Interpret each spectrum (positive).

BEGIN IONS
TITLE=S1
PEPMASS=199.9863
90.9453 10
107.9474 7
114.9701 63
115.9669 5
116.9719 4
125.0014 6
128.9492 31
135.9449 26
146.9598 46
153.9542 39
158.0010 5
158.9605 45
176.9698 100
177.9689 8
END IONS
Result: Likely inorganic or metal-containing ion. Confidence 0.80. Observed at 654 s.

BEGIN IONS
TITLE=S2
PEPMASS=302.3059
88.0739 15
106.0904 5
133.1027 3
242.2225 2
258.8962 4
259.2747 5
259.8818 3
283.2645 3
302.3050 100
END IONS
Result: Ion formula probably C18H40NO2+. Observed at 731 s.

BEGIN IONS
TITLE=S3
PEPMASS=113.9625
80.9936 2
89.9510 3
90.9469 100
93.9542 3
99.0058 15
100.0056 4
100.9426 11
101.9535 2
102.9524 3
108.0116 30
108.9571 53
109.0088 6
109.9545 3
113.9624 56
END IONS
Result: Likely inorganic or metal-containing ion. Confidence 0.80. Observed at 760 s.

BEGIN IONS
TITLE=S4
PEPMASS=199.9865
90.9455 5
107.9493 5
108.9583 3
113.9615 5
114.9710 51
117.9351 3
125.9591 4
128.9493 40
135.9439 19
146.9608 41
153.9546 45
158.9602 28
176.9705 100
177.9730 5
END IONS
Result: Likely inorganic or metal-containing ion. Confidence 0.80. Observed at 780 s.

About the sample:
MS platform: maXis
Method: RP C18 LC-MS/MS positive, maXis qTOF
Run type: blank
Dataset: AMG 500 antibiotics 09222016
Accession: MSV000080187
